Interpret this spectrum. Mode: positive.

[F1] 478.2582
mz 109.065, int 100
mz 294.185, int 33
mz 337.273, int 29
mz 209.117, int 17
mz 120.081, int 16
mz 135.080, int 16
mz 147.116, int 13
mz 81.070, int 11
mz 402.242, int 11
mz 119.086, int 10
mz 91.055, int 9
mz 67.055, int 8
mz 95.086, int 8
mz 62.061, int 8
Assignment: Composition C29H36NO5+; not identified further. A better scan would help confirm this. Estimated probability 0.94. Retention 4.4 min.
Chance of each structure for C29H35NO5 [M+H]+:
  Cytochalasin A, C=C1C(C)C2C(Cc3ccccc3)NC(=O)C23OC(=O)C=CC(=O)CCCC(C)CC=CC3C1O (0.14)
  other (0.86)
Annotated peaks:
  62.061 C2H8NO+
  67.055 C5H7+
  81.070 C6H9+
  91.055 C7H7+
  95.086 C7H11+
  109.065 C7H9O+
  119.086 C9H11+
  120.081 C8H10N+
  135.080 C9H11O+
  147.116 C11H15+
  209.117 C12H17O3+

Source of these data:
Source: Solanum tuberosum
MS platform: Orbitrap
Extract: methanol with 1% acetic acid
Material: tuber skin (periderm)
